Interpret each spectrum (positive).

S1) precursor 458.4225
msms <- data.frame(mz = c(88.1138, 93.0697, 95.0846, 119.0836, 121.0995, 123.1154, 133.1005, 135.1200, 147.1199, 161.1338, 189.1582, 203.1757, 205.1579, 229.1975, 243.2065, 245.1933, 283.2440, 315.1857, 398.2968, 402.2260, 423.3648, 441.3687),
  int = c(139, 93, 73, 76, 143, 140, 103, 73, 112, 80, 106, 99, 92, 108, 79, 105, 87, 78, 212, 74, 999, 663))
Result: Low-mass fragments fit 133.1005 C10H13+, 93.0697 C7H9+. No formula scored well. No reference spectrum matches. Retention time: 3.7 min.

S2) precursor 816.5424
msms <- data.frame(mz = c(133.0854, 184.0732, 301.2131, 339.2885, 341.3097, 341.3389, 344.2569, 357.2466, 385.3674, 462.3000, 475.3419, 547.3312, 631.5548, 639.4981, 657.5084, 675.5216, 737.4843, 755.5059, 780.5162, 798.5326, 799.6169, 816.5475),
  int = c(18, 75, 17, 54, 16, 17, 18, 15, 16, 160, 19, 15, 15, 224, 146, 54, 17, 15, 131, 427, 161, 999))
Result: Neutral losses: H2O to 798.5326, C2H8NO4P to 675.5216. Main product ions: 798.5326 C43H77NO10P+, 780.5162 C43H75NO9P+, 675.5216 C41H71O7+, 462.3000 C23H45NO6P+, 339.2885 C21H39O3+, 184.0732 C5H15NO4P+. Best ion formula, uncertain: C43H79NO11P+. Retention time: 4.0 min.

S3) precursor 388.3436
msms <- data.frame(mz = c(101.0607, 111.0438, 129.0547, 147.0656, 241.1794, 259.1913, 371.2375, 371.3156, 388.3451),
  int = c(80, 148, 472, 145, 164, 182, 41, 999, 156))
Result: Neutral losses: NH3 to 371.3156. Likely Di(2-ethylhexyl) adipate, CCCCC(CC)COC(=O)CCCCC(=O)OCC(CC)CCCC (C22H42O4, [M+NH4]+). Class: Fatty Acyls. Retention time: 3.8 min.
Structure candidates for C22H42O4 [M+NH4]+, most likely first: Di(2-ethylhexyl) adipate, CCCCC(CC)COC(=O)CCCCC(=O)OCC(CC)CCCC (0.85) | Dioctyl adipate, CCCCCCCCOC(=O)CCCCC(=O)OCCCCCCCC (0.07) | not listed (0.08)

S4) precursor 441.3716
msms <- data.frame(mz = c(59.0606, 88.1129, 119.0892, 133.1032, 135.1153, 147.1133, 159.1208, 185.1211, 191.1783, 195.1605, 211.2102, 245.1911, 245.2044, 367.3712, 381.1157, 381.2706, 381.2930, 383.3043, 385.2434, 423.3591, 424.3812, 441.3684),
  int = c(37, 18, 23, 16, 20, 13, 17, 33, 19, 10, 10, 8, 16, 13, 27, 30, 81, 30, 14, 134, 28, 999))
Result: Low-mass fragments fit 147.1133 C6H15N2O2+, 88.1129 C5H14N+, 59.0606 C2H7N2+. No formula scored well. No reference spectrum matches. Retention time: 3.7 min.

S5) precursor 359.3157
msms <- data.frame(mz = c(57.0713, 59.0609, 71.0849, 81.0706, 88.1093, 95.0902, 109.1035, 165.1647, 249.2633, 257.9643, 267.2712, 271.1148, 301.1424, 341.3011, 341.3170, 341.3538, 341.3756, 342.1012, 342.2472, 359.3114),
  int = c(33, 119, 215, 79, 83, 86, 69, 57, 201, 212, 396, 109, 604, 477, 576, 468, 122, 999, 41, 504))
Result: Best ion formula, uncertain: C21H43O4+. Retention time: 3.7 min.

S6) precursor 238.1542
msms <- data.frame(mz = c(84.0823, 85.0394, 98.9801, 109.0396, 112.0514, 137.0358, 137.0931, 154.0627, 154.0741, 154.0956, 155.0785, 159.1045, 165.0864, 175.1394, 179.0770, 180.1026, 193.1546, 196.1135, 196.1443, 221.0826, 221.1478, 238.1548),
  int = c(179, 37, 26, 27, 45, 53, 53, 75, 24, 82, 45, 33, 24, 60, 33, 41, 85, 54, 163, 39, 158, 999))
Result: Neutral losses: C2H2O to 196.1443. Low-mass fragments fit 109.0396 C5H5N2O+, 85.0394 C3H5N2O+. No formula scored well. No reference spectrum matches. Retention time: 3.9 min.

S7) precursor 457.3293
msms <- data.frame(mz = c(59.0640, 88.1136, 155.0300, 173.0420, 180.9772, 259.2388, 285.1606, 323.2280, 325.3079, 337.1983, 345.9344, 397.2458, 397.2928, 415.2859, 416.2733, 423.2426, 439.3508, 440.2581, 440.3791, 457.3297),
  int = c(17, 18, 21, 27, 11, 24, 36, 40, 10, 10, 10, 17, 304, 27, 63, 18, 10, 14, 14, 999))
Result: Best ion formula, uncertain: C27H46NaO4+. Another ion of the same compound would help confirm this. Retention time: 4.0 min.

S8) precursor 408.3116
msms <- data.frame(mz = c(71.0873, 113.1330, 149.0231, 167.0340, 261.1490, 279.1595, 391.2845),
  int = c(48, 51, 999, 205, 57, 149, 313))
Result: Neutral losses: NH3 to 391.2845. Ion C24H42NO4+, likely [M+NH4]+ of C24H38O4; structure open. Class: Benzene and substituted derivatives. Retention time: 4.1 min.
Structure candidates for C24H38O4 [M+NH4]+, most likely first: Bis(2-ethylhexyl) terephthalate, CCCCC(CC)COC(=O)c1ccc(C(=O)OCC(CC)CCCC)cc1 (0.30) | bis(2-ethylhexyl) benzene-1,3-dicarboxylate, CCCCC(CC)COC(=O)c1cccc(C(=O)OCC(CC)CCCC)c1 (0.09) | dioctyl benzene-1,4-dicarboxylate, CCCCCCCCOC(=O)c1ccc(C(=O)OCCCCCCCC)cc1 (0.06) | bis(6-methylheptyl) benzene-1,3-dicarboxylate, CC(C)CCCCCOC(=O)c1cccc(C(=O)OCCCCCC(C)C)c1 (0.04) | dioctyl benzene-1,3-dicarboxylate, CCCCCCCCOC(=O)c1cccc(C(=O)OCCCCCCCC)c1 (0.04) | not listed (0.47)

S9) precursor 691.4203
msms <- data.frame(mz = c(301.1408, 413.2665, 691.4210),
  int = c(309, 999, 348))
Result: Best ion formula, uncertain: C40H60NaO8+. This scan alone may not settle the call. Retention time: 3.8 min.

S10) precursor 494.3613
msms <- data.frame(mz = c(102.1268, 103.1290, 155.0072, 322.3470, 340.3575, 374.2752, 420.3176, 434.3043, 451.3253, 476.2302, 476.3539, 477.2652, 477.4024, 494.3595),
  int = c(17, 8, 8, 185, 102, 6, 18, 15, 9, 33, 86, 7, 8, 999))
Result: Likely the lipid LPE O-20:1 (C25H52NO6P, [M+H]+). This scan alone may not settle the call. Retention time: 3.8 min.

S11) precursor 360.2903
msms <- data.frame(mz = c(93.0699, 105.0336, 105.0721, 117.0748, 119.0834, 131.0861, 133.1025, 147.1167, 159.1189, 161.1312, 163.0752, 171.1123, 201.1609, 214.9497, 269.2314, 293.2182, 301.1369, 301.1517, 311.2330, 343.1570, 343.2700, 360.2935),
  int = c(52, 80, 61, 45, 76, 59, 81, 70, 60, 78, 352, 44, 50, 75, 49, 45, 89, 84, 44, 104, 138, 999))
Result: Low-mass fragments fit 147.1167 C11H15+, 131.0861 C10H11+, 93.0699 C7H9+. No formula scored well. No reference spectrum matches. Retention time: 3.8 min.

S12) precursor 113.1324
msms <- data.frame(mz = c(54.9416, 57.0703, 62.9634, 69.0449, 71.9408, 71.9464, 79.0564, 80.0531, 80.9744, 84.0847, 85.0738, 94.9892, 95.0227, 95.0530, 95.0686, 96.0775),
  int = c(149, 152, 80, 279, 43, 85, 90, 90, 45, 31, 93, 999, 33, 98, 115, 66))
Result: Neutral losses: C4H8 to 57.0703. Low-mass fragments fit 57.0703 C4H9+. No formula scored well. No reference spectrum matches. Retention time: 4.1 min.

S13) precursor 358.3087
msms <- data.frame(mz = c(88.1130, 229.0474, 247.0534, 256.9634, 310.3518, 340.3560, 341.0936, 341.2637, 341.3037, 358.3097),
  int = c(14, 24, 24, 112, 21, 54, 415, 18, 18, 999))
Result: Composition C22H41NNaO+; not identified further. Another ion of the same compound would help confirm this. Retention time: 3.9 min.

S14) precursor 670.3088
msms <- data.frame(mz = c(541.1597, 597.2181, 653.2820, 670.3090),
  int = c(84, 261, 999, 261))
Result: Neutral losses: NH3 to 653.2820. Ranked ion formulas (unconfirmed): C36H43F3N3O6+ (100% of fragment height). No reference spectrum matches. Retention time: 3.7 min.

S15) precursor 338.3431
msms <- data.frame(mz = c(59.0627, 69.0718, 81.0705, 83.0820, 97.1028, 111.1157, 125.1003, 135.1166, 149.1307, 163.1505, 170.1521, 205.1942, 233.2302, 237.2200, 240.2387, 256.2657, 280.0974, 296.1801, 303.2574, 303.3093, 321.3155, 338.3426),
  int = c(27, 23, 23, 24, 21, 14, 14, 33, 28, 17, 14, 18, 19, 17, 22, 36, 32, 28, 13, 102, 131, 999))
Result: Neutral losses: NH3 to 321.3155. Fragment formulas: 321.3155 C22H41O+, 135.1166 C10H15+, 81.0705 C6H9+. Composition C22H44NO+; not identified further. Retention time: 4.0 min.

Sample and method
Species: Homo sapiens
Study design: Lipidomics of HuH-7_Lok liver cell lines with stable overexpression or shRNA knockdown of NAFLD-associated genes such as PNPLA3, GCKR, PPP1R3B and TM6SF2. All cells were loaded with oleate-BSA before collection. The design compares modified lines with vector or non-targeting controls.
Strain: HuH-7_Lok
Material: HuH-7_Lok liver cell line cells
Genotype: GCKR knockdown (shRNA)
Medium: delipidated serum DMEM
Treatment: BSA-oleate
Dose: 200 µM oleate for 24 h
Dataset: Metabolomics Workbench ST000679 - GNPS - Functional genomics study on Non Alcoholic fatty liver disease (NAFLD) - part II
